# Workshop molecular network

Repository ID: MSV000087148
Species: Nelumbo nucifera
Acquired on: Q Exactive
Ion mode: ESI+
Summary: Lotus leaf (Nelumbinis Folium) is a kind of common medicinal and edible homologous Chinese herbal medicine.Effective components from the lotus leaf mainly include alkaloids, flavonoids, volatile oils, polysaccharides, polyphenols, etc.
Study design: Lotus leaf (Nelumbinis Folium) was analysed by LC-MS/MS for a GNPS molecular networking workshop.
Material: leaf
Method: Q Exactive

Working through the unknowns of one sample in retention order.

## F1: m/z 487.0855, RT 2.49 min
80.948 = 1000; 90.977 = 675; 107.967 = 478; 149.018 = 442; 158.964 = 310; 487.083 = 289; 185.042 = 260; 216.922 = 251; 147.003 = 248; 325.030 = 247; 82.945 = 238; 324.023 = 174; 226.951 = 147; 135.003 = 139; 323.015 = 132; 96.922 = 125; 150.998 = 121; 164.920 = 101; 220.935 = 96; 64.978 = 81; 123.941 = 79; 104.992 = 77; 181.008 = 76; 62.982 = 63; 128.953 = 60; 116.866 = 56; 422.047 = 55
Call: Likely inorganic or metal-containing ion.

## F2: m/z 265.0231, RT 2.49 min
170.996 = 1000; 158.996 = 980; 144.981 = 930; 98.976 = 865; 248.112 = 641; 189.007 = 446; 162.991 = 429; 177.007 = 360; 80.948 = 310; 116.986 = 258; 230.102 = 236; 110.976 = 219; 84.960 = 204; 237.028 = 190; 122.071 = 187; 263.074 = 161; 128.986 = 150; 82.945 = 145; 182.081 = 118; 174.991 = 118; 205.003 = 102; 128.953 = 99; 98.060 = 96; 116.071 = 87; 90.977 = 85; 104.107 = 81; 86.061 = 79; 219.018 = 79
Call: Reads as calcium adduct ion (CaC7H13O8+).

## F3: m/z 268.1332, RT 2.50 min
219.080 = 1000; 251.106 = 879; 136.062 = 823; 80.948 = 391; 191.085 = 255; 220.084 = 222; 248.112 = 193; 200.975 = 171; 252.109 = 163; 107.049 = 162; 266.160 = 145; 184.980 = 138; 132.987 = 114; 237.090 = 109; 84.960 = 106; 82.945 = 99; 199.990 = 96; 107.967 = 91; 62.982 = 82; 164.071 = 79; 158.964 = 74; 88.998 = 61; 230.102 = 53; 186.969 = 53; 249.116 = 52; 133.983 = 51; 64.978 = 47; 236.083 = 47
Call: The ion is C17H18NO2+.

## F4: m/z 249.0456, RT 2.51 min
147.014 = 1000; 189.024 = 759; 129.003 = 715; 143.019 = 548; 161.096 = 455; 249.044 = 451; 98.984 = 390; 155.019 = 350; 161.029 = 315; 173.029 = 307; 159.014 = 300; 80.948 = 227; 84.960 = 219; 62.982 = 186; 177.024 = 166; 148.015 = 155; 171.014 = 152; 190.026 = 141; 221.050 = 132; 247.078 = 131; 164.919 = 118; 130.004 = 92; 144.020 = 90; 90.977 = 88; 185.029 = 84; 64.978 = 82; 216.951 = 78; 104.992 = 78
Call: Losses from the precursor: CO to 221.050, C2H4O2 to 189.024.

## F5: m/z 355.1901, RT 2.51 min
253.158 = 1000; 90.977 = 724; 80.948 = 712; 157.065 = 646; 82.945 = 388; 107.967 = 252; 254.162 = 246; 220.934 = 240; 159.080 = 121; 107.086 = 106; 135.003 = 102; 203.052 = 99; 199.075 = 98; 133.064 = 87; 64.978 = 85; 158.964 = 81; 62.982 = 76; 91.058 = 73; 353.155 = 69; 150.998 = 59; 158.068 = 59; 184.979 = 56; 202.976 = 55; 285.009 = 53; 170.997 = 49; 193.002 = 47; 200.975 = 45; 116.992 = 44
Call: Ion C22H27O4+, likely [M+H]+ of C22H26O4; structure open. Some main peaks are unassigned, so the spectrum may be mixed.

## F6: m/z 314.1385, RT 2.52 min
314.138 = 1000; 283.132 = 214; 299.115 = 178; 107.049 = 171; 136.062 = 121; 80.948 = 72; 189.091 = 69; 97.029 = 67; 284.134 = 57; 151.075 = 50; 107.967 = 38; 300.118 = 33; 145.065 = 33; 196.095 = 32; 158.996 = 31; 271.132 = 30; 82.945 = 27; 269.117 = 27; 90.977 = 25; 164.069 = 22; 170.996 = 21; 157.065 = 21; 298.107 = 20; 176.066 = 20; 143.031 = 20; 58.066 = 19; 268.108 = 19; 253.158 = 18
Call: Ion C18H20NO4+, likely [M+H]+ of C18H19NO4; structure open.
Fragment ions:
58.066 C3H8N+
97.029 C5H5O2+
107.049 C7H7O+
136.062 C4H10NO4+
145.065 C10H9O+
151.075 C9H11O2+
157.065 C11H9O+
189.091 C12H13O2+
269.117 C17H17O3+ (CH3NO lost)
271.132 C17H19O3+ (HNCO lost)
298.107 C17H16NO4+ (CH4 lost)
299.115 C17H17NO4+•
314.138 precursor

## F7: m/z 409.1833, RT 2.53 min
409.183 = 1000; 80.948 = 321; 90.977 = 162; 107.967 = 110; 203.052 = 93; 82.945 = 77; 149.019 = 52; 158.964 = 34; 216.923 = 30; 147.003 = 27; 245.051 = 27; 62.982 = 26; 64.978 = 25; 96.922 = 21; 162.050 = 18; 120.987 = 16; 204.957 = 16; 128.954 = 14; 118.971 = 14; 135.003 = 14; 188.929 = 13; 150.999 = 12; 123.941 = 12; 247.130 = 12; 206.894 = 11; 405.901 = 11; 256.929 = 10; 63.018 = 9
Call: Ion C19H30NaO8+, likely [M+Na]+ of C19H30O8; structure open.

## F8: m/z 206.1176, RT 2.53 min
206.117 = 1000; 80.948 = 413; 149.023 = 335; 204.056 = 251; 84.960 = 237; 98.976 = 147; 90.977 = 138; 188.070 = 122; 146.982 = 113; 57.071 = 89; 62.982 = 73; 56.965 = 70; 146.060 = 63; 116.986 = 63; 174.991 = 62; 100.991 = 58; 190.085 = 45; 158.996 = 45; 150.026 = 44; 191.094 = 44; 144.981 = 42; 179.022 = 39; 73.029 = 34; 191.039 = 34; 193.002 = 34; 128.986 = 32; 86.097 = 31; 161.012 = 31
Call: By mass alone: 86.097 C5H12N+, 73.029 C3H5O2+.

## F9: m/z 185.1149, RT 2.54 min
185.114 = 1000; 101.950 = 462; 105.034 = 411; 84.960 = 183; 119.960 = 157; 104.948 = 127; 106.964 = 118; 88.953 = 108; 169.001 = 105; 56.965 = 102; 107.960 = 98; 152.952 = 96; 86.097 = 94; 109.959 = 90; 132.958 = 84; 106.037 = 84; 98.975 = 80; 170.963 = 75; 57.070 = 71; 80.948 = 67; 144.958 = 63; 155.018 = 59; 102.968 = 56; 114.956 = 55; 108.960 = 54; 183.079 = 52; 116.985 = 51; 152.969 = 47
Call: By mass alone: 57.070 C4H9+.

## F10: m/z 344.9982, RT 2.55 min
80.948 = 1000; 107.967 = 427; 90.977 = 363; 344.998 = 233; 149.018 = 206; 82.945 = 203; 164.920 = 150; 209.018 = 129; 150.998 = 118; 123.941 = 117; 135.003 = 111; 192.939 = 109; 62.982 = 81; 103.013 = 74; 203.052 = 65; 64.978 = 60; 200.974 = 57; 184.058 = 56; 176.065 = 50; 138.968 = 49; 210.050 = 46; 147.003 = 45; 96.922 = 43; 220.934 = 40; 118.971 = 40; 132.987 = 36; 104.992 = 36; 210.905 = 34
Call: Likely inorganic or metal-containing ion.

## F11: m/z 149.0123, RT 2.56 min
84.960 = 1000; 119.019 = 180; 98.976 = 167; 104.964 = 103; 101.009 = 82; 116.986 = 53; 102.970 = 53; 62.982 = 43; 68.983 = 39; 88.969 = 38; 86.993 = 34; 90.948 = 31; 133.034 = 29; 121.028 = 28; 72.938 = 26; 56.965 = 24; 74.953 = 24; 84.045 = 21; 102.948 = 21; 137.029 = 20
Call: Likely inorganic or metal-containing ion.

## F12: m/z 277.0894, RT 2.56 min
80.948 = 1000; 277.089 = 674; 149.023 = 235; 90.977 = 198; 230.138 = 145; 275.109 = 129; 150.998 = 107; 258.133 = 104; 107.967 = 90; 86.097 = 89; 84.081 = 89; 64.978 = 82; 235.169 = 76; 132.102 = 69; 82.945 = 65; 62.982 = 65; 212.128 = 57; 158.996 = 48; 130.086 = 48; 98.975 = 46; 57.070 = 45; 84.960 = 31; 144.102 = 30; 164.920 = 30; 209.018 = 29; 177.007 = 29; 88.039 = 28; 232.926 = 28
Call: Ion formula probably C9H18NaO8+. The call may need more than this one scan. Some main peaks are unassigned, so the spectrum may be mixed.

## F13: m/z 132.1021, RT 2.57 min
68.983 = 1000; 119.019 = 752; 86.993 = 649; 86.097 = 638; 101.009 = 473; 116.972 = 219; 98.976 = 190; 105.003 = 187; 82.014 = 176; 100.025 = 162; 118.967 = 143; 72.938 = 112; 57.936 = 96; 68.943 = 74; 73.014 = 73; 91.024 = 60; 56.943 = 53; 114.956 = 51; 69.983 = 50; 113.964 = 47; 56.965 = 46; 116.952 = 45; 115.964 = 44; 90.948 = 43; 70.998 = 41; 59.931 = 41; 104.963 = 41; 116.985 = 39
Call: Ion C6H14NO2+, likely [M+H]+ of C6H13NO2; structure open. Some main peaks are unassigned, so the spectrum may be mixed.

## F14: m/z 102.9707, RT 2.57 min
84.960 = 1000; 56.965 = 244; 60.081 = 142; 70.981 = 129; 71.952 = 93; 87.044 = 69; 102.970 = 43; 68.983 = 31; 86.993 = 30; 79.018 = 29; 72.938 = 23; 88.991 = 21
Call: Likely inorganic or metal-containing ion. A better scan would help confirm this.

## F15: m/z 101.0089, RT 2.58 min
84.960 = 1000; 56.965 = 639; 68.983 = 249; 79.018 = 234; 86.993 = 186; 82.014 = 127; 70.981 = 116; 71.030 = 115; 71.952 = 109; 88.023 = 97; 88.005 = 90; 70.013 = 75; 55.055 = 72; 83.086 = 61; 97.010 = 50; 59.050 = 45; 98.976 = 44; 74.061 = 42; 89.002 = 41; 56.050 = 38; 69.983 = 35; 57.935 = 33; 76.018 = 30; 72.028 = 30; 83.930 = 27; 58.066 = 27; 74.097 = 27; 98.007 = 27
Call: Losses from the precursor: CH4O to 68.983.

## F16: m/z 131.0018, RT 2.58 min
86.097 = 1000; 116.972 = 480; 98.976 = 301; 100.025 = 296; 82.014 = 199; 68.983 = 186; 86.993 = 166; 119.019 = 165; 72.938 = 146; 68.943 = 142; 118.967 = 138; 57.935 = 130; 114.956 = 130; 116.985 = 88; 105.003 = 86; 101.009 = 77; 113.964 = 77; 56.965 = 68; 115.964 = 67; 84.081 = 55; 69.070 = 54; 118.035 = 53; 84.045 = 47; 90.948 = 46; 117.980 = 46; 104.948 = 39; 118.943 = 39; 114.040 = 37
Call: Likely inorganic or metal-containing ion.

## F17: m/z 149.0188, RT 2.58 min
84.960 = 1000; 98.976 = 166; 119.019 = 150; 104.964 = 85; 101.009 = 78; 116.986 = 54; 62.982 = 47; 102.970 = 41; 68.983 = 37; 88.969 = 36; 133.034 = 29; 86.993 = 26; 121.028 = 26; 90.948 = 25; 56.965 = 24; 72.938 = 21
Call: Likely inorganic or metal-containing ion.

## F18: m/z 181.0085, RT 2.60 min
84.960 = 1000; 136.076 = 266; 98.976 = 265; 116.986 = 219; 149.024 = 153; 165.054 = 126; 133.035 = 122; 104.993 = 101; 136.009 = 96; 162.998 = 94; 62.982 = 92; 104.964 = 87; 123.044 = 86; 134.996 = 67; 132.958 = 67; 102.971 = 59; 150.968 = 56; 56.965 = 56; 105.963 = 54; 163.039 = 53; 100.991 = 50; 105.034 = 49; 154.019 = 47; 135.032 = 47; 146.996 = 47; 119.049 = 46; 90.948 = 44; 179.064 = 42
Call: Unassigned.

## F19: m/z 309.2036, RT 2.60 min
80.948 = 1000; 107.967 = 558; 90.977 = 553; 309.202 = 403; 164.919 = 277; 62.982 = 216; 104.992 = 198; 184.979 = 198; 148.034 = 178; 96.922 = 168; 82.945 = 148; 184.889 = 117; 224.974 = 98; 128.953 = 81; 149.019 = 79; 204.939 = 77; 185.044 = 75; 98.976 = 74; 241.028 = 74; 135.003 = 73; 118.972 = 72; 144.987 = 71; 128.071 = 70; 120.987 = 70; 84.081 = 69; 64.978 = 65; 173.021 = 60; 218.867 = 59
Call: By mass alone: 84.081 C5H10N+.
